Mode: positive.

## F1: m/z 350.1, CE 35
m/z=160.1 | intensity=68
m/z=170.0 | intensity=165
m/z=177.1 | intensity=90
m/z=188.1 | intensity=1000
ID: Best ion formula, uncertain: C13H20NO8S+. A better scan would help confirm this. Observed at 13.3 min.

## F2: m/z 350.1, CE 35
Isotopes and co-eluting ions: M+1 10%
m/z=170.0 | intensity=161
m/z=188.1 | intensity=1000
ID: Likely formula C13H19NO8S ([M+H]+, ion C13H20NO8S+). A better scan would help confirm this. Observed at 13.3 min.

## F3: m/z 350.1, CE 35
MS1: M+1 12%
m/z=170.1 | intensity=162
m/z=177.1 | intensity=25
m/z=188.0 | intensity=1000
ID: Likely formula C13H19NO8S ([M+H]+, ion C13H20NO8S+). A better scan would help confirm this. Observed at 13.4 min.

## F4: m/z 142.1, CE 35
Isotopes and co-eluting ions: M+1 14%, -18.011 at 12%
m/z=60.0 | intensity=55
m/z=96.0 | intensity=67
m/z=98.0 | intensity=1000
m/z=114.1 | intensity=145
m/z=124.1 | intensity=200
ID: The ion is C6H12N3O+. A better scan would help confirm this. Observed at 13.4 min.

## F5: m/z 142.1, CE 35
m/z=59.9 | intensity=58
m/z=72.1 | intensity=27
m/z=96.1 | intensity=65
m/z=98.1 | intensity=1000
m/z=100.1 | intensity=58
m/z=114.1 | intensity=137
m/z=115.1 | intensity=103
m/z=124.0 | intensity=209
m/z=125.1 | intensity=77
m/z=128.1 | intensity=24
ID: Best ion formula, uncertain: C6H12N3O+. A better scan would help confirm this. Observed at 13.4 min.

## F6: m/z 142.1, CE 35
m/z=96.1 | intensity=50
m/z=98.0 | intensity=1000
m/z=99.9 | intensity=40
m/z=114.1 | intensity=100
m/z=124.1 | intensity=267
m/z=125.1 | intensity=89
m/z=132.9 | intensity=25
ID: Best ion formula, uncertain: C6H12N3O+. A better scan would help confirm this. Observed at 13.4 min.

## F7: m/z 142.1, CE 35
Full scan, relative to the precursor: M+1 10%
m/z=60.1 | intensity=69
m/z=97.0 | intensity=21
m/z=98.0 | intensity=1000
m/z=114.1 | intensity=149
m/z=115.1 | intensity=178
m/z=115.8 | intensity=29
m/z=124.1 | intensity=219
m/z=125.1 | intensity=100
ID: Best ion formula, uncertain: C6H12N3O+. A better scan would help confirm this. Observed at 13.5 min.

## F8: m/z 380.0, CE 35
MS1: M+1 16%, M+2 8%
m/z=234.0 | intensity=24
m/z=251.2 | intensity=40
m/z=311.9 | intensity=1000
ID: Reads as inorganic or metal-containing ion. A better scan would help confirm this. Observed at 13.5 min.

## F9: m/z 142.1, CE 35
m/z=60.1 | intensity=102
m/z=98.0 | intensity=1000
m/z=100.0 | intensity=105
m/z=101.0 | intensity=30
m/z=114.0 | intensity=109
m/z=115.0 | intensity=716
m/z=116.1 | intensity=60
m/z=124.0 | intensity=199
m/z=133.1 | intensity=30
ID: Best ion formula, uncertain: C6H12N3O+. A better scan would help confirm this. Observed at 13.5 min.

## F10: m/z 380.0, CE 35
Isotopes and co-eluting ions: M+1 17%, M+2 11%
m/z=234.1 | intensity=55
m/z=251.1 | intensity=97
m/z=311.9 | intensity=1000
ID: Reads as inorganic or metal-containing ion. A better scan would help confirm this. Observed at 13.5 min.

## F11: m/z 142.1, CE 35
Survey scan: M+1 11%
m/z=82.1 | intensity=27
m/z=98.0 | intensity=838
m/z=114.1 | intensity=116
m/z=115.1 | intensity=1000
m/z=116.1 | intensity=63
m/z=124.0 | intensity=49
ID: Best ion formula, uncertain: C6H12N3O+. A better scan would help confirm this. Observed at 13.5 min.

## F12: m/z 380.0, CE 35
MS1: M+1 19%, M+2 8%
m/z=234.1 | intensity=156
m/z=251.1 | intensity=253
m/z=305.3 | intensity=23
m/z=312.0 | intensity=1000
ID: Reads as inorganic or metal-containing ion. A better scan would help confirm this. Observed at 13.6 min.

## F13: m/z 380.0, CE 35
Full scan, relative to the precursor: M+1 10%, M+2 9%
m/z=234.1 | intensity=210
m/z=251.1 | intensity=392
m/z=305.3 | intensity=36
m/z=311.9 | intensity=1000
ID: Reads as inorganic or metal-containing ion. A better scan would help confirm this. Observed at 13.6 min.

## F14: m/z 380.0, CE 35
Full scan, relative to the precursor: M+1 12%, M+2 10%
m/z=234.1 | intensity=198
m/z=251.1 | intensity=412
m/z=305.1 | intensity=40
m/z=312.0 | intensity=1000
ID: Reads as inorganic or metal-containing ion. A better scan would help confirm this. Observed at 13.6 min.

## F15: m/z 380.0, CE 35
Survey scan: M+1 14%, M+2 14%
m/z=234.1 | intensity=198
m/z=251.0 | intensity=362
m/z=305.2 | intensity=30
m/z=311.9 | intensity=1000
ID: Reads as inorganic or metal-containing ion. A better scan would help confirm this. Observed at 13.6 min.

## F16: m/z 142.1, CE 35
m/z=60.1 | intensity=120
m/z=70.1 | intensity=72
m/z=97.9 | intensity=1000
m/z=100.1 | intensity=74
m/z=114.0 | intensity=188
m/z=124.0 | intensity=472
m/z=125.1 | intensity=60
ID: Best ion formula, uncertain: C6H12N3O+. A better scan would help confirm this. Observed at 13.6 min.

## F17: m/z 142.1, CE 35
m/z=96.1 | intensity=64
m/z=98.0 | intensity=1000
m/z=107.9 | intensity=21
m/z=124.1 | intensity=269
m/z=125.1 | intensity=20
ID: Best ion formula, uncertain: C6H12N3O+. A better scan would help confirm this. Observed at 13.7 min.

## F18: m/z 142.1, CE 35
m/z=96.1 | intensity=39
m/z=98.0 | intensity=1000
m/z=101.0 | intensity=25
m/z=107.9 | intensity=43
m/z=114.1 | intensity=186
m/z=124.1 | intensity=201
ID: Best ion formula, uncertain: C6H12N3O+. A better scan would help confirm this. Observed at 13.7 min.

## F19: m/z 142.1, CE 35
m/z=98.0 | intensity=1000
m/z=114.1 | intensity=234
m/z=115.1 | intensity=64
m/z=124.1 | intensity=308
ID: The ion is C6H12N3O+. A better scan would help confirm this. Observed at 13.7 min.

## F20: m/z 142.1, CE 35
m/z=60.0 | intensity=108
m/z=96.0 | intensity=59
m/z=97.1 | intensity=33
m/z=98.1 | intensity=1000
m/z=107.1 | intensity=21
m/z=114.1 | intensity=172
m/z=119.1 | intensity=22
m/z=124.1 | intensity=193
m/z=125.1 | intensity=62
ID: Best ion formula, uncertain: C6H12N3O+. A better scan would help confirm this. Observed at 13.8 min.
Possible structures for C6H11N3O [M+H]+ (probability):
Histidinol, NC(CO)Cc1c[nH]cn1: 0.13
not listed: 0.87

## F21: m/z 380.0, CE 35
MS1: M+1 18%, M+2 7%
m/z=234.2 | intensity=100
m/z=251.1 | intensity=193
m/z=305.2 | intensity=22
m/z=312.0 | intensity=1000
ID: Reads as inorganic or metal-containing ion. A better scan would help confirm this. Observed at 13.8 min.

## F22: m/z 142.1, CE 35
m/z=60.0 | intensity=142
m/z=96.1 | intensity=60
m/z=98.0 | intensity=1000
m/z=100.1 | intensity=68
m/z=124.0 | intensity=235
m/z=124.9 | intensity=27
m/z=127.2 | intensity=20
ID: The ion is C6H12N3O+. A better scan would help confirm this. Observed at 13.8 min.

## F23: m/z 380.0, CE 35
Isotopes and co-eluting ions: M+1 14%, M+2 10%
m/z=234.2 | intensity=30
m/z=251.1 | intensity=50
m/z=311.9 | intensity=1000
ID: Reads as inorganic or metal-containing ion. A better scan would help confirm this. Observed at 13.8 min.

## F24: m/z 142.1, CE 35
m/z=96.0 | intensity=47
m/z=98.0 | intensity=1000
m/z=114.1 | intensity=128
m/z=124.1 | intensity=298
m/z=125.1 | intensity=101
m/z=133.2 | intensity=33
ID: The ion is C6H12N3O+. A better scan would help confirm this. Observed at 13.8 min.

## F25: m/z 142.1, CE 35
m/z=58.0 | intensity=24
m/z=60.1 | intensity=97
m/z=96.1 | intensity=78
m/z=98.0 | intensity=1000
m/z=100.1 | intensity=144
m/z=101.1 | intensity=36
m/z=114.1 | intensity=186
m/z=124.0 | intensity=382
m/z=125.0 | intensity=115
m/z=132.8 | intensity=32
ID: The ion is C6H12N3O+. A better scan would help confirm this. Observed at 13.9 min.

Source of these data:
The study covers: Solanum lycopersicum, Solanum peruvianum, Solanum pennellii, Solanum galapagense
Mass spectrometer: LTQ-FT (Thermo Fisher Scientific)
Sample: cultivar: Furikoma; tissue: fruit; organism: Solanum lycopersicum
Title: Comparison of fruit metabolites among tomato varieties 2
